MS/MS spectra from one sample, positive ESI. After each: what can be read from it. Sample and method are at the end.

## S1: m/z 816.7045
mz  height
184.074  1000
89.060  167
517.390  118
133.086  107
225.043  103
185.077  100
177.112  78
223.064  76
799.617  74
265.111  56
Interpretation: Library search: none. No confident formula. Low-mass fragments fit 89.060 C4H9O2+. The spectrum may be mixed. Retention 9.5 min. Collision energy 35.

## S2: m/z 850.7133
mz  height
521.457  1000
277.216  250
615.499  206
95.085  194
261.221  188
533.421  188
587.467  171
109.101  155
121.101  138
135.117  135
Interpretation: Ion formula probably C51H96NO8+. Retention 9.5 min. Collision energy 35.
Assigned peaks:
  95.085 C7H11+
  109.101 C8H13+
  121.101 C9H13+
  135.117 C10H15+
  261.221 C18H29O+
  277.216 C18H29O2+
  521.457 C33H61O4+
  533.421 C33H57O5+

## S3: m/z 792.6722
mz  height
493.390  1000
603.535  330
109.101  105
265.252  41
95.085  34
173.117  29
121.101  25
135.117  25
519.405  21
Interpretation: Likely formula C48H86O7 ([M+NH4]+, ion C48H90NO7+). Likely class: Glycerolipids. Retention 9.5 min. Collision energy 35.
Assigned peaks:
  109.101 C8H13+
  265.252 C18H33O+
  493.390 C30H53O5+
  603.535 C39H71O4+

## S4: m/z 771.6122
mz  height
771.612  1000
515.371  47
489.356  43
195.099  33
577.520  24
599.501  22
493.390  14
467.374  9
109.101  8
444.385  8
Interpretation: Ion formula probably C46H84NaO7+. Retention 9.5 min. Collision energy 35.
Assigned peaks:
  109.101 C8H13+
  195.099 C9H16NaO3+
  467.374 C28H51O5+
  493.390 C30H53O5+
  515.371 C30H52NaO5+
  577.520 C37H69O4+
  599.501 C37H68NaO4+
  771.612 C46H84NaO7+ (precursor)

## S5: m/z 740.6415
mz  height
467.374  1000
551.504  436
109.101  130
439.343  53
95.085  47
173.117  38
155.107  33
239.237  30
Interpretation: Ion formula probably C44H86NO7+. Retention 9.5 min. Collision energy 35.
Assigned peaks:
  95.085 C7H11+
  109.101 C8H13+
  439.343 C26H47O5+
  467.374 C28H51O5+
  551.504 C35H67O4+

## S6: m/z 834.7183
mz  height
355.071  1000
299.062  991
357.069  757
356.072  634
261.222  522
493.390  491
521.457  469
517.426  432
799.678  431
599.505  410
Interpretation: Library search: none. No confident formula. Precursor loses H2O + NH3 to 799.678. The spectrum may be mixed. Retention 9.5 min. Collision energy 35.

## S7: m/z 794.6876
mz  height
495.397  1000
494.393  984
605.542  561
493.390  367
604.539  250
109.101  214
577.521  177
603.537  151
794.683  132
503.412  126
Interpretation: Ion formula probably C48H92NO7+. Retention 9.5 min. Collision energy 35.

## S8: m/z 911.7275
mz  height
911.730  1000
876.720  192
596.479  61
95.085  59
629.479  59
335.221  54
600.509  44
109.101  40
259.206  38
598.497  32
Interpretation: Ion formula probably C55H100NaO8+. The spectrum may be mixed. Retention 9.5 min. Collision energy 35.
Assigned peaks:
  95.085 C7H11+
  109.101 C8H13+
  259.206 C18H27O+
  335.221 C20H31O4+
  596.479 C37H65NaO4+•
  598.497 C39H66O4+•
  629.479 C39H65O6+
  911.730 C55H100NaO8+ (precursor)

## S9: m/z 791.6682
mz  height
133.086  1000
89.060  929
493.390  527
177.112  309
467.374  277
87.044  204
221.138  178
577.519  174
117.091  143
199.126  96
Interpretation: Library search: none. No confident formula. Low-mass fragments fit 117.091 C6H13O2+, 89.060 C4H9O2+, 87.044 C4H7O2+. Retention 9.5 min. Collision energy 35.

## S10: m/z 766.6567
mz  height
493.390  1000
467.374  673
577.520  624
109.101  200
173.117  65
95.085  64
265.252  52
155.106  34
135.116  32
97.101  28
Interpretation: Ion formula probably C46H88NO7+. Retention 9.5 min. Collision energy 35.
Assigned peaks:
  95.085 C7H11+
  109.101 C8H13+
  173.117 C9H17O3+
  265.252 C18H33O+
  467.374 C28H51O5+
  493.390 C30H53O5+
  577.520 C37H69O4+

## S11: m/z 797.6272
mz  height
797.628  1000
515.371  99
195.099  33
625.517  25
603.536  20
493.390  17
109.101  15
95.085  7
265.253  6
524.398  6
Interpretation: Likely formula C48H86O7 ([M+Na]+, ion C48H86NaO7+). Likely class: Glycerolipids. Retention 9.5 min. Collision energy 35.
Assigned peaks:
  95.085 C7H11+
  109.101 C8H13+
  195.099 C9H16NaO3+
  265.253 C18H33O+
  493.390 C30H53O5+
  603.536 C39H71O4+
  797.628 C48H86NaO7+ (precursor)

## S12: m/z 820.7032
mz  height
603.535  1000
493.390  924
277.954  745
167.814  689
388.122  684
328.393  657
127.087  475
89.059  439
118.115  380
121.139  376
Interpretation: Ion formula C50H94NO7+; adduct and structure open. A better scan would help confirm this. Retention 9.5 min. Collision energy 35.

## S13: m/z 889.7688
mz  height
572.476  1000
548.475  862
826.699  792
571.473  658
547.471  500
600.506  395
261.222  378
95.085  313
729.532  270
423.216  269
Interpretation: Ion formula probably C55H102NO7+. The selected precursor is its M+1 isotope peak. Retention 9.5 min. Collision energy 35.

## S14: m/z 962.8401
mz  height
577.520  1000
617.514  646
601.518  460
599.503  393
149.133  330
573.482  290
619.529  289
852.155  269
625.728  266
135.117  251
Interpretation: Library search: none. No confident formula. Low-mass fragments fit 149.133 C11H17+, 135.117 C10H15+. Retention 9.5 min. Collision energy 35.

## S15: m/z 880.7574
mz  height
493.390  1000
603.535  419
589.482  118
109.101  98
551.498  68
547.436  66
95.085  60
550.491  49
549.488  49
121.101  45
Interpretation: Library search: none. No confident formula. Low-mass fragments fit 109.101 C8H13+, 95.085 C7H11+. Retention 9.6 min. Collision energy 35.

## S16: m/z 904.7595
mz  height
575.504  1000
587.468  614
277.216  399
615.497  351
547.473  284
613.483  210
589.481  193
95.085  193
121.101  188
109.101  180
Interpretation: Ion formula probably C55H102NO8+. Retention 9.6 min. Collision energy 35.
Assigned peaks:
  95.085 C7H11+
  109.101 C8H13+
  121.101 C9H13+
  277.216 C18H29O2+
  547.473 C35H63O4+
  575.504 C37H67O4+
  587.468 C37H63O5+
  589.481 C37H65O5+
  615.497 C39H67O5+

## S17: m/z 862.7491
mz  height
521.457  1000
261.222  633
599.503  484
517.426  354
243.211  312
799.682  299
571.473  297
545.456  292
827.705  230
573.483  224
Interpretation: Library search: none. No confident formula. Retention 9.6 min. Collision energy 35.

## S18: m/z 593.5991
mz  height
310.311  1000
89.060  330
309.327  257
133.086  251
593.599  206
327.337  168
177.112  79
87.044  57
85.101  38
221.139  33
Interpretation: Tentatively CCCCCCCCCCCCCCCCCC(=O)NCCNC(=O)CCCCCCCCCCCCCCCCC or a related isomer (C38H76N2O2, [M+H]+). Likely class: Fatty Acyls. The spectrum may be mixed. Retention 9.6 min. Collision energy 35.
Ranked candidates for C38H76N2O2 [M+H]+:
  CCCCCCCCCCCCCCCCCC(=O)NCCNC(=O)CCCCCCCCCCCCCCCCC, p=0.64
  something else, p=0.36
Assigned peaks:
  87.044 C4H7O2+
  309.327 C20H41N2+
  310.311 C20H40NO+
  327.337 C20H43N2O+
  593.599 C38H77N2O2+ (precursor)

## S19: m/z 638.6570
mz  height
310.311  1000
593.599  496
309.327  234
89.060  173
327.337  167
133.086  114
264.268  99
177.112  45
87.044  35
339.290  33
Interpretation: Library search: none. No confident formula. Precursor loses C2H7N to 593.599. Low-mass fragments fit 89.060 C4H9O2+. The spectrum may be mixed. Retention 9.6 min. Collision energy 35.

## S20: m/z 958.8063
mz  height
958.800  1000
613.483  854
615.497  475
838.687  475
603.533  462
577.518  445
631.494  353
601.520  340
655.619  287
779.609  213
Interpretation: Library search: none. No confident formula. Retention 9.6 min. Collision energy 35.

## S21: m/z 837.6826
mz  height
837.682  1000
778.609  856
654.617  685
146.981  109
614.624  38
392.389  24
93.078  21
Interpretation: Probably SM 42:1;O2, C47H95N2O6P, as [M+Na]+. Retention 9.6 min. Collision energy 35.
Assigned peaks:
  146.981 C2H5NaO4P+
  614.624 C42H80NO+
  778.609 C44H86NNaO6P+ (C3H9N lost)
  837.682 C47H95N2NaO6P+ (precursor)

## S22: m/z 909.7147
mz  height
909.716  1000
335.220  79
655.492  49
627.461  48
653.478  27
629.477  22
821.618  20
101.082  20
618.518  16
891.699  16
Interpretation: Ion formula probably C55H98NaO8+. Retention 9.6 min. Collision energy 35.
Assigned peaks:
  335.220 C18H32NaO4+
  653.478 C39H66NaO6+
  909.716 C55H98NaO8+ (precursor)

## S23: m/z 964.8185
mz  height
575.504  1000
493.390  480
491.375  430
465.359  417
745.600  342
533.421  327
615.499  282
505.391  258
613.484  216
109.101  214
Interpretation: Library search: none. No confident formula. Low-mass fragments fit 109.101 C8H13+. Retention 9.6 min. Collision energy 35.

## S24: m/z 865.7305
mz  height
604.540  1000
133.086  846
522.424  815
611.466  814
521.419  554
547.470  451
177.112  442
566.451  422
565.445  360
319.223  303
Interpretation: Ion formula C56H97O6+; adduct and structure open. A better scan would help confirm this. The spectrum may be mixed. Retention 9.6 min. Collision energy 35.
Assigned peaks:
  521.419 C32H57O5+
  547.470 C35H63O4+
  565.445 C34H61O6+
  604.540 C39H72O4+•
  611.466 C39H63O5+

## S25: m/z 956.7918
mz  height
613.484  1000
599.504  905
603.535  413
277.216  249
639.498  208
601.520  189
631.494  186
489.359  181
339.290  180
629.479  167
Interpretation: Likely formula C59H102O8 ([M+NH4]+, ion C59H106NO8+). Retention 9.6 min. Collision energy 35.
Assigned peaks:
  277.216 C18H29O2+
  339.290 C21H39O3+
  489.359 C30H49O5+
  599.504 C39H67O4+
  601.520 C39H69O4+
  603.535 C39H71O4+
  613.484 C39H65O5+
  629.479 C39H65O6+
  631.494 C39H67O6+
  639.498 C41H67O5+

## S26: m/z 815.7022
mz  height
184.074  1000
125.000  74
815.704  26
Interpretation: Likely formula C47H95N2O6P ([M+H]+, ion C47H96N2O6P+). Likely class: Sphingolipids. Retention 9.6 min. Collision energy 35.
Assigned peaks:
  125.000 C2H6O4P+
  184.074 C5H15NO4P+
  815.704 C47H96N2O6P+ (precursor)

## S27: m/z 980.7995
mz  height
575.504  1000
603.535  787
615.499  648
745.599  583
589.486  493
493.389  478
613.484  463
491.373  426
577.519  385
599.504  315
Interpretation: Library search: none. No confident formula. Retention 9.6 min. Collision energy 35.

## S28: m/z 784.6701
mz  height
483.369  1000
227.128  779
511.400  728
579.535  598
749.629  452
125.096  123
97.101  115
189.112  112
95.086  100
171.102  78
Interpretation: Ion formula probably C46H90NO8+. Retention 9.6 min. Collision energy 35.
Assigned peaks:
  95.086 C7H11+
  97.101 C7H13+
  125.096 C8H13O+
  171.102 C9H15O3+
  189.112 C9H17O4+
  227.128 C12H19O4+
  483.369 C28H51O6+
  511.400 C30H55O6+
  579.535 C37H71O4+
  749.629 C46H85O7+ (H2O + NH3 lost)

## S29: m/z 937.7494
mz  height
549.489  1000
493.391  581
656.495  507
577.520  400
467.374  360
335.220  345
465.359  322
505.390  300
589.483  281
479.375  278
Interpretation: Ion formula probably C57H102NaO8+. Retention 9.6 min. Collision energy 35.
Assigned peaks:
  335.220 C18H32NaO4+
  465.359 C28H49O5+
  467.374 C28H51O5+
  479.375 C29H51O5+
  505.390 C31H53O5+
  549.489 C35H65O4+
  577.520 C37H69O4+
  589.483 C37H65O5+

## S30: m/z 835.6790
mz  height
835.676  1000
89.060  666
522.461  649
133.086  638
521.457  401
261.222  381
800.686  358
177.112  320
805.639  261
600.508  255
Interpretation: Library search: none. No confident formula. Low-mass fragments fit 89.060 C4H9O2+. The spectrum may be mixed. Retention 9.6 min. Collision energy 35.

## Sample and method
Species: Homo sapiens
MS platform: Obitrap ID-X Tribrid
Material: tibial bone
Decomposition stage: Fresh
Time: 2-10 days (fresh, pre-placement)
Method: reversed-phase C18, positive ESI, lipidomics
Clinical group: deceased body donor
Title: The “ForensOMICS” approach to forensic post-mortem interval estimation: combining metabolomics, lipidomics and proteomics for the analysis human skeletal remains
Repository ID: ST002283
